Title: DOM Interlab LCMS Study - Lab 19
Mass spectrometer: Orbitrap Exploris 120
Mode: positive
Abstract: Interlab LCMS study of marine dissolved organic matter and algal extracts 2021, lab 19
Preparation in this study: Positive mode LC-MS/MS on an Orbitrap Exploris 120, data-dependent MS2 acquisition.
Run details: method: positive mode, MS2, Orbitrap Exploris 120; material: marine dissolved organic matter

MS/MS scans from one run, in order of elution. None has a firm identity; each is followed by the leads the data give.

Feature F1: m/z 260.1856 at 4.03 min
99.044 <1.000> (C5H7O2+)
201.112 <0.098> (C10H17O4+)
202.078 <0.041>
260.186 <0.316> (precursor)
Identity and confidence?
Ion C13H26NO4+, likely [M]+ of C13H26NO4; structure open.
Candidates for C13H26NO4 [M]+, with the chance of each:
- COC(=O)CC(C[N+](C)(C)C)OC(=O)CC(C)C (in silico) (0.14)
- [4-carboxy-3-(3-methylbutanoyloxy)butyl]-trimethylazanium, CC(C)CC(=O)OC(CC[N+](C)(C)C)CC(=O)O (0.05)
- none of these (0.81)

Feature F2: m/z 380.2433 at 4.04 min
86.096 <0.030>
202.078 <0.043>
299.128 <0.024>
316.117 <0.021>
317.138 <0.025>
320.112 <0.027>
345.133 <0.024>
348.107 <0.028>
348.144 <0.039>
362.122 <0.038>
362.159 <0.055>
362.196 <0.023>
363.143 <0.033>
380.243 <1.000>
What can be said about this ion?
Tentative composition C21H34NO5+. This scan alone may not settle the call.

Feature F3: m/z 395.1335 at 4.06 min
202.078 <0.743>
229.086 <0.255> (C14H13O3+)
243.102 <0.246> (C15H15O3+)
271.097 <0.276> (C16H15O4+)
285.112 <0.245> (C17H17O4+)
289.107 <0.317> (C16H17O5+)
317.102 <0.296> (C17H17O6+)
331.118 <0.355> (C18H19O6+)
349.128 <0.316> (C18H21O7+)
359.112 <0.240> (C19H19O7+)
359.149 <0.244>
363.155 <0.383>
377.122 <0.398> (C19H21O8+)
395.132 <1.000> (precursor)
Which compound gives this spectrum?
Ion C19H23O9+, likely [M+H]+ of C19H22O9; structure open.

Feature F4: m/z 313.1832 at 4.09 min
95.086 <0.238> (C7H11+)
111.026 <0.246> (C6H7S+)
123.117 <0.239> (C9H15+)
141.037 <0.344> (C7H9OS+)
145.101 <0.245> (C11H13+)
157.032 <0.404> (C7H9O2S+)
189.091 <0.254>
202.078 <0.277>
217.086 <0.236>
235.096 <0.261>
249.112 <0.278>
295.118 <0.275>
295.173 <0.547> (C17H27O2S+)
313.184 <1.000> (precursor)
Identity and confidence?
Tentative composition C17H29O3S+.

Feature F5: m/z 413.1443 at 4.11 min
69.034 <0.356> (C4H5O+)
85.028 <1.000> (C4H5O2+)
91.021 <0.322>
113.023 <0.332> (C5H5O3+)
185.027 <0.676>
202.078 <0.573>
203.037 <0.915>
289.107 <0.225> (C16H17O5+)
317.102 <0.243> (C17H17O6+)
335.113 <0.261> (C17H19O7+)
349.128 <0.246> (C18H21O7+)
377.124 <0.255> (C19H21O8+)
395.133 <0.220> (C19H23O9+)
413.141 <0.389> (precursor)
Which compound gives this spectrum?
Tentative composition C19H25O10+.

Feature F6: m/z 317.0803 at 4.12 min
72.081 <0.089> (C4H10N+)
86.096 <0.074> (C5H12N+)
112.021 <0.066> (C5H6NS+)
140.016 <0.343> (C6H6NOS+)
146.118 <0.097>
172.043 <0.367> (C7H10NO2S+)
200.038 <1.000> (C8H10NO3S+)
202.078 <0.075>
228.032 <0.228> (C9H10NO4S+)
239.128 <0.056>
257.059 <0.508> (C10H13N2O4S+)
271.133 <0.066>
285.054 <0.113> (C11H13N2O5S+)
317.080 <0.073> (precursor)
What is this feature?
Ion C12H17N2O6S+, likely [M+H]+ of C12H16N2O6S; structure open.

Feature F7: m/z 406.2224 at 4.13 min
70.065 <0.054> (C4H8N+)
86.096 <0.047> (C5H12N+)
202.078 <0.086>
236.149 <0.030> (C10H22NO5+)
293.149 <0.028>
343.118 <0.032>
346.128 <0.028>
371.134 <0.028>
374.121 <0.029>
388.137 <0.052>
388.173 <0.039>
388.211 <0.053> (C22H30NO5+)
389.121 <0.031>
406.222 <1.000> (precursor)
What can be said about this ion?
Tentative composition C22H32NO6+.

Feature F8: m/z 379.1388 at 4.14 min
202.078 <0.780>
227.107 <0.240> (C15H15O2+)
255.102 <0.264> (C16H15O3+)
273.112 <0.343> (C16H17O4+)
287.127 <0.357> (C17H19O4+)
301.107 <0.276> (C17H17O5+)
315.123 <0.325> (C18H19O5+)
319.117 <0.208> (C17H19O6+)
333.133 <0.287> (C18H21O6+)
343.118 <0.273> (C19H19O6+)
347.123 <0.313>
347.160 <0.942>
361.127 <0.408> (C19H21O7+)
379.136 <1.000> (precursor)
Identity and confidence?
Ion C19H23O8+, likely [M+H]+ of C19H22O8; structure open.
